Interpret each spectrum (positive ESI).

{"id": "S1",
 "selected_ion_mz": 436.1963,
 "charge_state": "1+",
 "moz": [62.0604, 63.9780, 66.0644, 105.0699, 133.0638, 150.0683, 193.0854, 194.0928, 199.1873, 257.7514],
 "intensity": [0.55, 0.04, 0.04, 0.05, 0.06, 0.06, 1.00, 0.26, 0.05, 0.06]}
By mass alone: 105.0699 C8H9+, 62.0604 C2H8NO+. Retention time: 205 s.

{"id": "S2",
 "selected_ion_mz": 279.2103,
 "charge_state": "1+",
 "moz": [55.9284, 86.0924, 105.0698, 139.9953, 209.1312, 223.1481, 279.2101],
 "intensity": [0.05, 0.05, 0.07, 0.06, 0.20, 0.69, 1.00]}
Best ion formula, uncertain: C21H27+. Estimated probability 0.71. Retention time: 219 s.
Annotated peaks: 105.0698 C8H9+; 223.1481 C17H19+ (loss of C4H8); 279.2101 C21H27+ (precursor)

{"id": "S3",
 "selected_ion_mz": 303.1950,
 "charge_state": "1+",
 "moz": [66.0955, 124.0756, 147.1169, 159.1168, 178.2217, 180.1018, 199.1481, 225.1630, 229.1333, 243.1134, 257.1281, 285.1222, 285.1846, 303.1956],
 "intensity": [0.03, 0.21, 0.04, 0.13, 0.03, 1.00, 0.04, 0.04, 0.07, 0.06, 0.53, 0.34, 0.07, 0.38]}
Ion formula C19H27O3+; adduct and structure open. This scan alone may not settle the call. Some main peaks are unassigned, so the spectrum may be mixed. Retention time: 216 s.

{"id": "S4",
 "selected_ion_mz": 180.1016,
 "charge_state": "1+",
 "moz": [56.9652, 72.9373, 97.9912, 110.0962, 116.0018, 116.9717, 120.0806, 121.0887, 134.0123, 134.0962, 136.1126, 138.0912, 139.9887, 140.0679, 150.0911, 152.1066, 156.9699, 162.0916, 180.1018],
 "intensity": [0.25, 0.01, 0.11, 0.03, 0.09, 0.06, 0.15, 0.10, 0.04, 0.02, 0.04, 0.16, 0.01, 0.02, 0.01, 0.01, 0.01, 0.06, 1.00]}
Ion formula C10H14NO2+; adduct and structure open. Retention time: 199 s.

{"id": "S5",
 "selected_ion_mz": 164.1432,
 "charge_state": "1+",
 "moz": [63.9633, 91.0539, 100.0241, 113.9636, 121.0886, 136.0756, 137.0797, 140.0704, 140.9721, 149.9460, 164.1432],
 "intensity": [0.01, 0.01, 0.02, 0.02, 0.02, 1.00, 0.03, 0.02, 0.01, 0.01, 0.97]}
Ion formula C11H18N+; adduct and structure open. Retention time: 207 s.

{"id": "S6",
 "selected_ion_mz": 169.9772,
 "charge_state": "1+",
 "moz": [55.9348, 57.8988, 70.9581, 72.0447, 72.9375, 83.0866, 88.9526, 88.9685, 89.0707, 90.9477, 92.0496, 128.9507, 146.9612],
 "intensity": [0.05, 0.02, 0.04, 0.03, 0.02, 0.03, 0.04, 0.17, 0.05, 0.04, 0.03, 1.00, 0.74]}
Likely inorganic or metal-containing ion. Estimated probability 0.80. Retention time: 202 s.

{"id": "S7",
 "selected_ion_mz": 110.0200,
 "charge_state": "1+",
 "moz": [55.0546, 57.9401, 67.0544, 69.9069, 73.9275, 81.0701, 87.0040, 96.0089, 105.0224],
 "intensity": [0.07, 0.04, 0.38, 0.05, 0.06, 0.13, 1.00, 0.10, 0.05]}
Likely magnesium adduct ion: MgC2H4N3O+. This scan alone may not settle the call. Estimated probability 0.90. Retention time: 208 s.

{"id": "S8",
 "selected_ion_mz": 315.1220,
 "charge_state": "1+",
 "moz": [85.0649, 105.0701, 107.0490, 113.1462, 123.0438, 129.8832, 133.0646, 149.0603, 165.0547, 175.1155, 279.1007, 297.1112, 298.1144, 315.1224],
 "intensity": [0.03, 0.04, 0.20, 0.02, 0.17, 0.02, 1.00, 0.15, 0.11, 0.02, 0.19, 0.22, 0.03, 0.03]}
[M+H]+ of C18H18O5; a weak lead is 6-Hydroxyenterolactone, O=C1OCC(Cc2cccc(O)c2)C1Cc1cc(O)ccc1O or something close to it. Likely class: Furanoid lignans. Estimated probability 0.52. Retention time: 216 s.
Annotated peaks: 105.0701 C8H9+; 107.0490 C7H7O+; 123.0438 C7H7O2+; 133.0646 C9H9O+; 149.0603 C9H9O2+; 165.0547 C9H9O3+; 279.1007 C18H15O3+ (loss of 2 H2O); 297.1112 C18H17O4+ (loss of H2O); 315.1224 C18H19O5+ (precursor)
Structure candidates for C18H18O5 [M+H]+, most likely first: 5-Hydroxyenterolactone, O=C1OCC(Cc2cccc(O)c2)C1Cc1cc(O)cc(O)c1 (26%); 4'-Hydroxyenterolactone, O=C1OCC(Cc2ccc(O)c(O)c2)C1Cc1cccc(O)c1 (10%); 4-Hydroxyenterolactone, O=C1OCC(Cc2cccc(O)c2)C1Cc1ccc(O)c(O)c1 (8%); 6'-Hydroxyenterolactone, O=C1OCC(Cc2cc(O)ccc2O)C1Cc1cccc(O)c1 (4%); 6-Hydroxyenterolactone, O=C1OCC(Cc2cccc(O)c2)C1Cc1cc(O)ccc1O (4%); something else (48%)

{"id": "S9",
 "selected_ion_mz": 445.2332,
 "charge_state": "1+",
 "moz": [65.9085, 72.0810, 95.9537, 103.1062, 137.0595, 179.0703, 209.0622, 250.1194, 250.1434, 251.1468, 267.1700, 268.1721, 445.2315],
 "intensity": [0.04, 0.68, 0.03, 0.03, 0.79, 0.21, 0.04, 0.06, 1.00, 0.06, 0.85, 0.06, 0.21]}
Tentatively JBIR-94, COc1cc(CCC(=O)NCCCCNC(=O)CCc2ccc(O)c(OC)c2)ccc1O (C24H32N2O6, [M+H]+). Likely class: Phenols. Estimated probability 0.70. Retention time: 203 s.
Annotated peaks: 72.0810 C4H10N+; 137.0595 C8H9O2+; 179.0703 C10H11O3+; 250.1434 C14H20NO3+; 267.1700 C14H23N2O3+; 445.2315 C24H33N2O6+ (precursor)
Structure candidates for C24H32N2O6 [M+H]+, most likely first: JBIR-94, COc1cc(CCC(=O)NCCCCNC(=O)CCc2ccc(O)c(OC)c2)ccc1O (70%); something else (30%)

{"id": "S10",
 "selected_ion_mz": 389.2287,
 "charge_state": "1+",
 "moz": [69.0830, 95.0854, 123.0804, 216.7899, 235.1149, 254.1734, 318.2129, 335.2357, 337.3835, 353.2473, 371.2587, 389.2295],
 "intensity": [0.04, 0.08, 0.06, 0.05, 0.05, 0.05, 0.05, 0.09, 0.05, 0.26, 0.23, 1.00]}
Best ion formula, uncertain: C21H34NaO5+. This scan alone may not settle the call. Retention time: 219 s.

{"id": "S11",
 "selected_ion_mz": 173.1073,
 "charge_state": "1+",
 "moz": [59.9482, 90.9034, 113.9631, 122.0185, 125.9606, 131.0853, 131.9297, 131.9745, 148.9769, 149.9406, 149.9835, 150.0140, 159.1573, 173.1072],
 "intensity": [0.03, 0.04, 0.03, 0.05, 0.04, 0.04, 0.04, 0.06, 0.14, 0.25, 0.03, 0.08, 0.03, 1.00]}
Likely inorganic or metal-containing ion. Estimated probability 0.80. Retention time: 213 s.

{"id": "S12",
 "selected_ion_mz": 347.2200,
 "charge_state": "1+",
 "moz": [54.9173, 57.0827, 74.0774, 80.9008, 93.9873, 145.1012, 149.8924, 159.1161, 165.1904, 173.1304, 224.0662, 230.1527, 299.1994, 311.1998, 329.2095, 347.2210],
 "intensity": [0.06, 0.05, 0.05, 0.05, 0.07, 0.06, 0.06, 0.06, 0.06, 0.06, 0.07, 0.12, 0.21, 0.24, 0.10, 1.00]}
Ion formula C21H31O4+; adduct and structure open. This scan alone may not settle the call. Estimated probability 0.94. Retention time: 211 s.
Annotated peaks: 145.1012 C11H13+; 159.1161 C12H15+; 299.1994 C20H27O2+ (loss of CH4O2); 311.1998 C21H27O2+ (loss of 2 H2O); 329.2095 C21H29O3+ (loss of H2O); 347.2210 C21H31O4+ (precursor)
Structure candidates for C21H30O4 [M+H]+, most likely first: Corticosterone, CC12CCC(=O)C=C1CCC1C2C(O)CC2(C)C(C(=O)CO)CCC12 (24%); CC(=O)OC1CCC2(C)C(=CCC3C2CC(O)C2(C)C(=O)CCC32)C1 (3%); CC(=O)OC1CCC2(C)C(=CCC3C4CCC(=O)C4(C)CC(O)C32)C1 (3%); something else (70%)

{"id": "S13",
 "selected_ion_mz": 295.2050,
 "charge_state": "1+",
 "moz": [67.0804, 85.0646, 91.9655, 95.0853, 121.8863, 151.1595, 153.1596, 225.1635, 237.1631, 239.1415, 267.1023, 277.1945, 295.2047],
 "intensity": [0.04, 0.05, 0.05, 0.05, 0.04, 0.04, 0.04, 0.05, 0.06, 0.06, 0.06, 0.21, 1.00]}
Best ion formula, uncertain: C21H27O+. Estimated probability 0.82. Retention time: 214 s.
Annotated peaks: 85.0646 C5H9O+; 95.0853 C7H11+; 225.1635 C17H21+ (loss of C4H6O); 237.1631 C18H21+ (loss of C3H6O); 277.1945 C21H25+ (loss of H2O); 295.2047 C21H27O+ (precursor)
Structure candidates, most likely first: CC1CC=C2C3=C(CCC21)C1(C)CCC(=O)C=C1C1(CC1)C3 as [M+H]+ (28%); dydrogesterone, CC(=O)C1CCC2C3C=CC4=CC(=O)CCC4(C)C3CCC12C as [M+H-H2O]+ (6%); something else (66%)

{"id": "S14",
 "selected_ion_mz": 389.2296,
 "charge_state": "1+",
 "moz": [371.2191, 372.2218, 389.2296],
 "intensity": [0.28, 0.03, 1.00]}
Tentatively Arbaprostil, CCCCCC(C)(O)C=CC1C(O)CC(=O)C1CC=CCCCC(=O)O (C21H34O5, [M+Na]+). Likely class: Fatty Acyls. Estimated probability 0.65. Retention time: 204 s.
Annotated peaks: 371.2191 C21H32NaO4+ (loss of H2O); 389.2296 C21H34NaO5+ (precursor)
Structure candidates for C21H34O5 [M+Na]+, most likely first: Arbaprostil, CCCCCC(C)(O)C=CC1C(O)CC(=O)C1CC=CCCCC(=O)O (65%); Prostaglandin E2 methyl ester, CCCCCC(O)C=CC1C(O)CC(=O)C1CC=CCCCC(=O)OC (4%); CCCCCC(O)C=CC1C(CCCCCCC(=O)O)=C(C=O)CC1O (3%); something else (28%)

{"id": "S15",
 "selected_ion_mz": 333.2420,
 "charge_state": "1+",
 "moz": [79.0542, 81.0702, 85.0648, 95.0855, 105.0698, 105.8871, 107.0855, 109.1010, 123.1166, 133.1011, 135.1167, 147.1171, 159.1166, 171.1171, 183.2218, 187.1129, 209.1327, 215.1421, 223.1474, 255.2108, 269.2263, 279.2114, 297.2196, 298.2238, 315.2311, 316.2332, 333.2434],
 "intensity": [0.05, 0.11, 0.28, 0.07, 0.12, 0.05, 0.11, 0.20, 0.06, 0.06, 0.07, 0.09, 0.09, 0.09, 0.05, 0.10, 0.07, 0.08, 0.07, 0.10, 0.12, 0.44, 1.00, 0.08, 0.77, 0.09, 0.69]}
Ion formula C21H33O3+; adduct and structure open. Likely class: Steroids and steroid derivatives. Estimated probability 1.00. Retention time: 199 s.
Annotated peaks: 79.0542 C6H7+; 81.0702 C6H9+; 85.0648 C5H9O+; 95.0855 C7H11+; 105.0698 C8H9+; 107.0855 C8H11+; 109.1010 C8H13+; 123.1166 C9H15+; 133.1011 C10H13+; 135.1167 C10H15+; 147.1171 C11H15+; 159.1166 C12H15+; 171.1171 C13H15+; 215.1421 C15H19O+; 255.2108 C19H27+ (loss of C2H6O3); 269.2263 C20H29+ (loss of CH2O2 + H2O); 279.2114 C21H27+ (loss of 3 H2O); 315.2311 C21H31O2+ (loss of H2O); 333.2434 C21H33O3+ (precursor)

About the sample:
Organism or sample type: Rattus norvegicus
Mass spectrometer: Q Exactive
Preparation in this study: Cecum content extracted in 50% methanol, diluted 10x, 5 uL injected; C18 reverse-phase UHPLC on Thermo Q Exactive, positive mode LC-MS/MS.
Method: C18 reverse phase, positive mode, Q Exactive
Material: cecum
Setting: site MI
Extract: 50% MeOH
Data set: CMI - SEED - Cecum Metabolomics
Tags: rat, cecum, SEED, CMI
